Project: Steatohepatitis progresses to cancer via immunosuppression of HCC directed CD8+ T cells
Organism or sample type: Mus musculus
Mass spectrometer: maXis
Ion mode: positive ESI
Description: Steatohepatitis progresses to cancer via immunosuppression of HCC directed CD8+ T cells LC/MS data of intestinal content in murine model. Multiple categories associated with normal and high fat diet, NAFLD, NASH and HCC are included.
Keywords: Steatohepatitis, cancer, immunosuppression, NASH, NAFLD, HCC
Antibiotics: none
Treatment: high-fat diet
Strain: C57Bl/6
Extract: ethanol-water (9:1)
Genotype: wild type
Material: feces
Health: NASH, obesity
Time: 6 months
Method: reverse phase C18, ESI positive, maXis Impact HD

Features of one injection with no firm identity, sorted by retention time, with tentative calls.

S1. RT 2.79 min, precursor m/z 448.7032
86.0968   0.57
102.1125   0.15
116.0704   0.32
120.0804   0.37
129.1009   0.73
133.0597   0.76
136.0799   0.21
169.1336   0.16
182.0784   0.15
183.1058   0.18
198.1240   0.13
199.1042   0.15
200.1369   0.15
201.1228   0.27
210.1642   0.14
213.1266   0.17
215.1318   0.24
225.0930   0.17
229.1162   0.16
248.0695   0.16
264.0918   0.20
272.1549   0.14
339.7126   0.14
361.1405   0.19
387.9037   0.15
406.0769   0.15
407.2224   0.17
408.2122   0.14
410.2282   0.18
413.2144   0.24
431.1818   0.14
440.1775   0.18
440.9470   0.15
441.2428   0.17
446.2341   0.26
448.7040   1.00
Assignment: By mass alone: 120.0804 C8H10N+, 116.0704 C5H10NO2+, 86.0968 C5H12N+.

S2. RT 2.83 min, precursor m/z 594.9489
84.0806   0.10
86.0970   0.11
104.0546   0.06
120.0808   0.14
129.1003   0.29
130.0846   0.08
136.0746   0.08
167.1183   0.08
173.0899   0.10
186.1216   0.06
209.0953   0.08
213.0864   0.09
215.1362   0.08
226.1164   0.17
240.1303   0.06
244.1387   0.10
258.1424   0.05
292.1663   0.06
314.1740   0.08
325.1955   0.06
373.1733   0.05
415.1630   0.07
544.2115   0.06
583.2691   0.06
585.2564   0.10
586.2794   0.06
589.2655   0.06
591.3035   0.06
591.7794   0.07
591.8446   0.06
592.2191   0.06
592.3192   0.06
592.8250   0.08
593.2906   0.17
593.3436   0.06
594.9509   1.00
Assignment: By mass alone: 120.0808 C8H10N+, 86.0970 C5H12N+, 84.0806 C5H10N+.

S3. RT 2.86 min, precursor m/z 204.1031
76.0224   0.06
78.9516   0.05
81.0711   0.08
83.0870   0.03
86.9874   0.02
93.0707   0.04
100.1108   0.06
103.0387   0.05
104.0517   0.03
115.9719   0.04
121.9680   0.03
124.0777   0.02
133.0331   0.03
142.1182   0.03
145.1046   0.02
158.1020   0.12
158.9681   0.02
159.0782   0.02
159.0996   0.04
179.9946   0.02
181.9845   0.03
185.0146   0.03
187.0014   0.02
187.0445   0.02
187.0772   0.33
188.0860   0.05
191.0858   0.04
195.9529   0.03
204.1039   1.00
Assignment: Likely formula C9H17NO2S ([M+H]+, ion C9H18NO2S+). This scan alone may not settle the call. Confidence 0.89.
Chance of each structure for C9H17NO2S [M+H]+: 2-pentyl-1,3-thiazolidine-4-carboxylic acid, CCCCCC1NC(C(=O)O)CS1 0.20; 2-pentan-2-yl-1,3-thiazolidine-4-carboxylic acid, CCCC(C)C1NC(C(=O)O)CS1 0.08; CC(C)CCC1NC(C(=O)O)CS1 (in silico) 0.05; something else 0.67
Peak assignments: m/z 204.1039 C9H18NO2S+ (precursor); m/z 187.0772 C9H15O2S+; m/z 145.1046 C8H17S+; m/z 104.0517 C4H10NS+; m/z 100.1108 C6H14N+; m/z 93.0707 C7H9+; m/z 81.0711 C6H9+; m/z 76.0224 C2H6NS+

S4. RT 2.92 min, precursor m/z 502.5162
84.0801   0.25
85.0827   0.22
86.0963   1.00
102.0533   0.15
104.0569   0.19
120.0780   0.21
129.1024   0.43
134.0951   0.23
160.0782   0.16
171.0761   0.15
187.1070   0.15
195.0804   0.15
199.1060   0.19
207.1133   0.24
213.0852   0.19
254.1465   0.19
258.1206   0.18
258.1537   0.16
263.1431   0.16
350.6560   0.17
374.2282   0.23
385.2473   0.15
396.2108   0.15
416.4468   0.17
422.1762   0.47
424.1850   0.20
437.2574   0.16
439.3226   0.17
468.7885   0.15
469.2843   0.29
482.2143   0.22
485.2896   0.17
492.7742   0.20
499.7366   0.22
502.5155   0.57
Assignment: By mass alone: 102.0533 C4H8NO2+, 86.0963 C5H12N+, 84.0801 C5H10N+.

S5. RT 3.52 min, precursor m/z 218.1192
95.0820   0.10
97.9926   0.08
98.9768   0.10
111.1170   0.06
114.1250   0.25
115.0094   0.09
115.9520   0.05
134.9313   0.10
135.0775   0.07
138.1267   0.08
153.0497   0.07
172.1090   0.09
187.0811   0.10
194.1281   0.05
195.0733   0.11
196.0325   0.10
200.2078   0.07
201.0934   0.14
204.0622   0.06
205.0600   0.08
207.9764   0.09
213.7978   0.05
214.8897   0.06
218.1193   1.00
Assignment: Precursor loses NH3 to 201.0934. By mass alone: 111.1170 C8H15+.

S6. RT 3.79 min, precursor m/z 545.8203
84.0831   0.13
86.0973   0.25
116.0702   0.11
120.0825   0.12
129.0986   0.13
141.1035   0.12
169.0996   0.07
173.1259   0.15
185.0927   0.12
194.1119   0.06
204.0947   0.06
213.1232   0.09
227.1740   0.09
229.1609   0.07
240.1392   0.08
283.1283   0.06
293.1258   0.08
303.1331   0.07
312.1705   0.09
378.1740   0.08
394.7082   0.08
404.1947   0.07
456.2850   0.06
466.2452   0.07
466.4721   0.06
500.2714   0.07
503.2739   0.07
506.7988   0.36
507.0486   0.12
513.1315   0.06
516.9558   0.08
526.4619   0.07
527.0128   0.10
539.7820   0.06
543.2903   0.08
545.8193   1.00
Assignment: By mass alone: 116.0702 C5H10NO2+, 86.0973 C5H12N+.

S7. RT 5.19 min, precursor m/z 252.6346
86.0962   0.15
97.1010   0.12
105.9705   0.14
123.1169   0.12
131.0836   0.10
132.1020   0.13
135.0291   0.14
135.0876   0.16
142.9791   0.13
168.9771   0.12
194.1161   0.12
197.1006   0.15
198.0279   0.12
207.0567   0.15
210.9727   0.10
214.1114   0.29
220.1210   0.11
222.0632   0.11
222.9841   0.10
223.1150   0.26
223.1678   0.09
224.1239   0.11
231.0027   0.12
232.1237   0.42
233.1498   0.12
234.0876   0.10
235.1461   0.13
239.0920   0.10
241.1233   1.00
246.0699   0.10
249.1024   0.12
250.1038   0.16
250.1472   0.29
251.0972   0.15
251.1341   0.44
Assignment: No confident match or formula.

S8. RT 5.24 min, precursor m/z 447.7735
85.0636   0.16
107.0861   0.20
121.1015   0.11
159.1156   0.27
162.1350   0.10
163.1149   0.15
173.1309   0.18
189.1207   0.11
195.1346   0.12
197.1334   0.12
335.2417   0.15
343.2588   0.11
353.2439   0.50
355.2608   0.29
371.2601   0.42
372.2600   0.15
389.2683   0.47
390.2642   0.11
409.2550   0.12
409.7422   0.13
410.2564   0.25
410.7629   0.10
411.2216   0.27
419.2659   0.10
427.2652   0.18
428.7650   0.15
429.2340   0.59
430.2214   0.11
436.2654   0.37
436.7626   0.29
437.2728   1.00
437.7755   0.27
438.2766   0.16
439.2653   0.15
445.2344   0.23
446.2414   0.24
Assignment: By mass alone: 121.1015 C9H13+, 107.0861 C8H11+.

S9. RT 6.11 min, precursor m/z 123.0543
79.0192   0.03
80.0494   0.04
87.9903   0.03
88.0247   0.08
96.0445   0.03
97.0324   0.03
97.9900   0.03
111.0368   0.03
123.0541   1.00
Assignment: Best ion formula, uncertain: C6H7N2O+.

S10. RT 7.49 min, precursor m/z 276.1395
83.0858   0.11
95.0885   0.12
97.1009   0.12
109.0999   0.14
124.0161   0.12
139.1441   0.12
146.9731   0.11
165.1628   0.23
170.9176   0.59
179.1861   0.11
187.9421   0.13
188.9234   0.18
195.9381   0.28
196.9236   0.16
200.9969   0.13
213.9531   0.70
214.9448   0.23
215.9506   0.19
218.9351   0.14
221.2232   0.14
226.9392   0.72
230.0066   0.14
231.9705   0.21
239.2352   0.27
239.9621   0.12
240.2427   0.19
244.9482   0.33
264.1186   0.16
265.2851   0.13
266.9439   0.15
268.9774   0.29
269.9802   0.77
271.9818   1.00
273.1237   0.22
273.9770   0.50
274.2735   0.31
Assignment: By mass alone: 97.1009 C7H13+, 83.0858 C6H11+.

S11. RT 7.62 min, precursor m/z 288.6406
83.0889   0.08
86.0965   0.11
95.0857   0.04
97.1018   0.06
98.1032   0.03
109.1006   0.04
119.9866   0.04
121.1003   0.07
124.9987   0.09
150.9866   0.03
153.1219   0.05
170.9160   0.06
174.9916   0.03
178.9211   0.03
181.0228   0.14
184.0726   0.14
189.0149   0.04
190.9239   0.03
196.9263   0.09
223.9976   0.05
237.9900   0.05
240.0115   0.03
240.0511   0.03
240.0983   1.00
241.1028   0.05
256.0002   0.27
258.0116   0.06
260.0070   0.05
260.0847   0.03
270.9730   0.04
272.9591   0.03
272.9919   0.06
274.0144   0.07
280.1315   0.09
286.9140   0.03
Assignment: By mass alone: 86.0965 C5H12N+.

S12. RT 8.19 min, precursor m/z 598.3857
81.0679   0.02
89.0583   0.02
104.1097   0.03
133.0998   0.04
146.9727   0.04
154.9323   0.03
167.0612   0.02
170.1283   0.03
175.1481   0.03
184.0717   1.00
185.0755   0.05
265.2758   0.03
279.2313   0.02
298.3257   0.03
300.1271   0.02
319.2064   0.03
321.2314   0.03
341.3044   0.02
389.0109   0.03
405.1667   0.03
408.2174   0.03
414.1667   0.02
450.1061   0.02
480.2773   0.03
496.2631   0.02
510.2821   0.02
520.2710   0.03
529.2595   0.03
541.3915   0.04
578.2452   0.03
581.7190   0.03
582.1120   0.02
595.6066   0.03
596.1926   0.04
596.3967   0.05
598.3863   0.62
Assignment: Best ion formula, uncertain: C32H57NO7P+. Likely class: Glycerophospholipids. Confidence 0.74.
Peak assignments: m/z 598.3863 C32H57NO7P+ (precursor); m/z 184.0717 C5H15NO4P+

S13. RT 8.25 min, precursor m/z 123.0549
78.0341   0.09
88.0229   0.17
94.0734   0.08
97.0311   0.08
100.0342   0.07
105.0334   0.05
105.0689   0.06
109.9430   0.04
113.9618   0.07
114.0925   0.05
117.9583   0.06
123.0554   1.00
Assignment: Best ion formula, uncertain: C6H7N2O+.

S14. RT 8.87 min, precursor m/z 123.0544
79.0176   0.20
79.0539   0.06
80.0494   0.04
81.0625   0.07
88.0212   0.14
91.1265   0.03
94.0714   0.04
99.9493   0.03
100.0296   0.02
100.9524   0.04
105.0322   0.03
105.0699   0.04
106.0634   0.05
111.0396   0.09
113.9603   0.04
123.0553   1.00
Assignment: Best ion formula, uncertain: C6H7N2O+. This scan alone may not settle the call.

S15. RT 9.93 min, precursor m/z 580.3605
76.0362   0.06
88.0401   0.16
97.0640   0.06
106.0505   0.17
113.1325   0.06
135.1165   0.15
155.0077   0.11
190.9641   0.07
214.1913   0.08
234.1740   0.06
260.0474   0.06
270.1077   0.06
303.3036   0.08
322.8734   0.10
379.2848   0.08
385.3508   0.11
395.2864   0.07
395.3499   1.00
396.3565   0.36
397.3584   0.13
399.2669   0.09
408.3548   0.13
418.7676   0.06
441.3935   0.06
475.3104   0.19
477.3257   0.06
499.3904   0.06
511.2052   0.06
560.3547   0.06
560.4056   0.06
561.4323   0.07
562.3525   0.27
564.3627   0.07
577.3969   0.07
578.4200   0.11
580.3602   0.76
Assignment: A weak lead: LPS 22:1, C28H54NO9P, [M+H]+. Confidence 0.63.
Peak assignments: m/z 580.3602 C28H55NO9P+ (precursor); m/z 562.3525 C28H53NO8P+; m/z 441.3935 C27H53O4+; m/z 408.3548 C22H51NO3P+; m/z 395.3499 C25H47O3+; m/z 379.2848 C23H39O4+; m/z 303.3036 C22H39+; m/z 270.1077 C9H21NO6P+; m/z 135.1165 C10H15+; m/z 113.1325 C8H17+; m/z 106.0505 C3H8NO3+; m/z 97.0640 C6H9O+; m/z 88.0401 C3H6NO2+
